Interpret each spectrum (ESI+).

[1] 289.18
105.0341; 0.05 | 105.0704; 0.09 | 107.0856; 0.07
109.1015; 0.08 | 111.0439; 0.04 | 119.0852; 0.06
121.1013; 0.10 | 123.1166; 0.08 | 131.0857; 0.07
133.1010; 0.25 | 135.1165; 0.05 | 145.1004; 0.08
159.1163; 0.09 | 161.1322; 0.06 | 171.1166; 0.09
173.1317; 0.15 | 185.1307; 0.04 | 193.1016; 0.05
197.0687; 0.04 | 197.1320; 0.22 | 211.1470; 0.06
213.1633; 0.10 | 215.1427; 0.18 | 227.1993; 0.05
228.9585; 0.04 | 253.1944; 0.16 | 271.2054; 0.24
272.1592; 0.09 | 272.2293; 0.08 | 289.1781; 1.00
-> By mass alone: 173.1317 C13H17+, 171.1166 C13H15+, 161.1322 C12H17+, 159.1163 C12H15+, 145.1004 C11H13+, 135.1165 C10H15+, 133.1010 C10H13+, 131.0857 C10H11+, 123.1166 C9H15+, 119.0852 C9H11+, 111.0439 C6H7O2+, 109.1015 C8H13+, 107.0856 C8H11+, 105.0704 C8H9+. No formula scored well. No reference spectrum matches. Retention time: 5.4 min.

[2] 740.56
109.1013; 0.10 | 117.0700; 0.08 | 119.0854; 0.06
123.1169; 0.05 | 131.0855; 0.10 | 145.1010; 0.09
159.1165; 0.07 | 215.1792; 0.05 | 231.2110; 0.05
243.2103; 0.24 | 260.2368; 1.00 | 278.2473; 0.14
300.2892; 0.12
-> By mass alone: 159.1165 C12H15+, 145.1010 C11H13+, 131.0855 C10H11+, 123.1169 C9H15+, 119.0854 C9H11+, 117.0700 C9H9+, 109.1013 C8H13+. No formula scored well. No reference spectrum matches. Retention time: 7.4 min.

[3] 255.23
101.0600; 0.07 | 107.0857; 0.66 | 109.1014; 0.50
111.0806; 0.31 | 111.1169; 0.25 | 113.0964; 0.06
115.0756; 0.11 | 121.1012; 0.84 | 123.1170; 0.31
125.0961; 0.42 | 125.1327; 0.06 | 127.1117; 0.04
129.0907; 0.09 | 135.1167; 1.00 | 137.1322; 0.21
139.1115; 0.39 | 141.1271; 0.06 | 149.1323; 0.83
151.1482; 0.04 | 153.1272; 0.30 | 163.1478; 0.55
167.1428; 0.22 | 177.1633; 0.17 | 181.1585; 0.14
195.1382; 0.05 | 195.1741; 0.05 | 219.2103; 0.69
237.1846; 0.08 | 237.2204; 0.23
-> By mass alone: 167.1428 C11H19O+, 153.1272 C10H17O+, 141.1271 C9H17O+, 139.1115 C9H15O+, 137.1322 C10H17+, 129.0907 C7H13O2+, 125.0961 C8H13O+, 123.1170 C9H15+, 111.1169 C8H15+. No formula scored well. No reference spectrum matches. Retention time: 5.1 min.

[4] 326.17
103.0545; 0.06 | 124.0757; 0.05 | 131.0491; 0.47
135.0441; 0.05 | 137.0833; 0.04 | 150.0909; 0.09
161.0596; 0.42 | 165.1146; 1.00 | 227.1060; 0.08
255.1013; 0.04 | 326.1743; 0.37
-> By mass alone: 150.0909 C9H12NO+, 124.0757 C7H10NO+, 103.0545 C8H7+. No formula scored well. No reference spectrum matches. Retention time: 5.0 min.

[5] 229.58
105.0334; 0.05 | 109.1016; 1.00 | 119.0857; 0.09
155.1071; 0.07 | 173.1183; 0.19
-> No formula scored well. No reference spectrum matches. Retention time: 5.5 min.

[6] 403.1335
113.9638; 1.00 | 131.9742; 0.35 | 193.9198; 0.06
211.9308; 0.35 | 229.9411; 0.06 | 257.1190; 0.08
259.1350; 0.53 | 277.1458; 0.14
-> Reads as iron adduct ion (FeC16H31N2O4S+). (p = 0.83). Retention time: 5.0 min.

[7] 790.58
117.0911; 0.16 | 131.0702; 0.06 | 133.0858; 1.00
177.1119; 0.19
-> By mass alone: 133.0858 C6H13O3+, 131.0702 C6H11O3+, 117.0911 C6H13O2+. Often a marker: 133.0858 (polyethylene glycol unit); isomers are possible. No formula scored well. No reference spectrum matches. Retention time: 6.2 min.

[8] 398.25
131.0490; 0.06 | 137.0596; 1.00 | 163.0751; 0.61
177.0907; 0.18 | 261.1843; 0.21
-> No formula scored well. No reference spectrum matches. Retention time: 5.3 min.

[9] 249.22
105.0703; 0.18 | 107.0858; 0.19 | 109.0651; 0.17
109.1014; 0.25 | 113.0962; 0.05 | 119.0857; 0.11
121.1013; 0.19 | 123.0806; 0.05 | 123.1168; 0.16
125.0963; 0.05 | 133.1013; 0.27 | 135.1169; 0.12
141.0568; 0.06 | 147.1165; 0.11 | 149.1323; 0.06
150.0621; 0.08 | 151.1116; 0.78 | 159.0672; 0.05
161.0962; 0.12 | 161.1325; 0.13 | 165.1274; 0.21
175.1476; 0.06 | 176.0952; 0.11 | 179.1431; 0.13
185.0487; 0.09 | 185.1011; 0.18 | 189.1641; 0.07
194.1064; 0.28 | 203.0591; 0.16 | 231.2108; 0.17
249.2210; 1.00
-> By mass alone: 165.1274 C11H17O+, 161.1325 C12H17+, 151.1116 C10H15O+, 149.1323 C11H17+, 147.1165 C11H15+, 135.1169 C10H15+, 133.1013 C10H13+, 125.0963 C8H13O+, 123.1168 C9H15+, 123.0806 C8H11O+, 119.0857 C9H11+, 113.0962 C7H13O+, 109.1014 C8H13+, 109.0651 C7H9O+, 107.0858 C8H11+, 105.0703 C8H9+. No formula scored well. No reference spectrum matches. Retention time: 5.6 min.

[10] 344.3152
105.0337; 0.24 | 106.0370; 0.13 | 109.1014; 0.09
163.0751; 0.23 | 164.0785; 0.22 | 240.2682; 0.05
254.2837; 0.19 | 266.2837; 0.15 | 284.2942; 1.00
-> By mass alone: 109.1014 C8H13+. No formula scored well. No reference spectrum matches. Retention time: 5.3 min.

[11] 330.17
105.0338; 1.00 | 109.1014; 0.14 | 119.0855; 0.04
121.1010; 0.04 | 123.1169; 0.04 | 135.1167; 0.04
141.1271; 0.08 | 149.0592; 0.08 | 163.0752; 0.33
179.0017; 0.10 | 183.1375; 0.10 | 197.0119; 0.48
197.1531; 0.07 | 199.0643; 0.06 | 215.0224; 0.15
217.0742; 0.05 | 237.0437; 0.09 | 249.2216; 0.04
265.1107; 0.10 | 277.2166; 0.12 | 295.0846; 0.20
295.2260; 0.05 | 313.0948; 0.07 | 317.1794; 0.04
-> By mass alone: 141.1271 C9H17O+, 109.1014 C8H13+. No formula scored well. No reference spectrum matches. Retention time: 5.3 min.

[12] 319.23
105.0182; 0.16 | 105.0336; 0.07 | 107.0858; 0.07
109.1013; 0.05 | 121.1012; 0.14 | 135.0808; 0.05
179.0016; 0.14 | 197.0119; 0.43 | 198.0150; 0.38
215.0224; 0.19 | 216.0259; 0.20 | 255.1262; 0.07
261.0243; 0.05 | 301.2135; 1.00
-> By mass alone: 109.1013 C8H13+, 107.0858 C8H11+, 105.0182 C3H5O4+. No formula scored well. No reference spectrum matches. Retention time: 5.3 min.

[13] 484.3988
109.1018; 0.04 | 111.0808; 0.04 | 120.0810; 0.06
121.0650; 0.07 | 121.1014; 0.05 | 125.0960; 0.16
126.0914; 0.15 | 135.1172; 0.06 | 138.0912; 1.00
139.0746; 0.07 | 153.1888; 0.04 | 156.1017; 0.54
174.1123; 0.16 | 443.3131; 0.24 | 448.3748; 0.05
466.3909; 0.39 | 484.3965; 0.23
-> By mass alone: 174.1123 C8H16NO3+, 156.1017 C8H14NO2+, 138.0912 C8H12NO+, 135.1172 C10H15+, 126.0914 C7H12NO+, 125.0960 C8H13O+, 121.0650 C8H9O+, 120.0810 C8H10N+. No formula scored well. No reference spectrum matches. Retention time: 6.7 min.

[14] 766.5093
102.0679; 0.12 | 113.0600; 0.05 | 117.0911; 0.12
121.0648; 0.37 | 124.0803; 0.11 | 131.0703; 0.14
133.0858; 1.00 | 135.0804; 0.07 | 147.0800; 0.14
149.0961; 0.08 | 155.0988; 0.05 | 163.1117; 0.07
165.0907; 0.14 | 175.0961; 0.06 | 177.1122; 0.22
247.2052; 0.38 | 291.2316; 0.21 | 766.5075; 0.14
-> By mass alone: 163.1117 C11H15O+, 149.0961 C10H13O+, 135.0804 C9H11O+, 133.0858 C6H13O3+, 131.0703 C6H11O3+, 121.0648 C8H9O+, 117.0911 C6H13O2+, 113.0600 C6H9O2+. Often a marker: 133.0858 (polyethylene glycol unit); isomers are possible. No formula scored well. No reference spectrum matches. Retention time: 5.6 min.

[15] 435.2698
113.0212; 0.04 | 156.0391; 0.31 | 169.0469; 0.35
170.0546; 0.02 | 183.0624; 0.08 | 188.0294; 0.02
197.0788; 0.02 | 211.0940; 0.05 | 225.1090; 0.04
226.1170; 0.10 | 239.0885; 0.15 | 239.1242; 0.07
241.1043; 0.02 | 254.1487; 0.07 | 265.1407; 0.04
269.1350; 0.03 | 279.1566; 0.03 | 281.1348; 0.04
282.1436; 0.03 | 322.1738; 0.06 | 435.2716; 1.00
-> No formula scored well. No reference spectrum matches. Retention time: 5.1 min.

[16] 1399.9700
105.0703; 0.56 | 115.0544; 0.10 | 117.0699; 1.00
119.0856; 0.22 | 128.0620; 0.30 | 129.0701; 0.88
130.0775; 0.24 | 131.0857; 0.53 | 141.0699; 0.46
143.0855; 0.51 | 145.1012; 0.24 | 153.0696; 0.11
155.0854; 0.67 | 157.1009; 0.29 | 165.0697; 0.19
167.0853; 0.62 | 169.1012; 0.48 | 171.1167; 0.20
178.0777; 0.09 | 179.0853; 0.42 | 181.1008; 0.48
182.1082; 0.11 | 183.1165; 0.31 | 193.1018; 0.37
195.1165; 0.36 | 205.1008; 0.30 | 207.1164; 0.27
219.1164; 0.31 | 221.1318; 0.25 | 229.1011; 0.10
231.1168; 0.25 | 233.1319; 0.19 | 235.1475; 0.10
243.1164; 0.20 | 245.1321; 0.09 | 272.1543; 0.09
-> By mass alone: 171.1167 C13H15+, 169.1012 C13H13+, 157.1009 C12H13+, 155.0854 C12H11+, 145.1012 C11H13+, 143.0855 C11H11+, 141.0699 C11H9+, 131.0857 C10H11+, 129.0701 C10H9+, 119.0856 C9H11+, 117.0699 C9H9+, 115.0544 C9H7+, 105.0703 C8H9+. No formula scored well. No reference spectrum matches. Retention time: 7.6 min.

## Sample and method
Organisms in the study include: Homo sapiens, Felis catus
Mass spectrometer: qExactive
Sample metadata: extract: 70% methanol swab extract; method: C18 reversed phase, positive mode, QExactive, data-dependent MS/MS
Title: Fermentation Festival Samples GNPS
Repository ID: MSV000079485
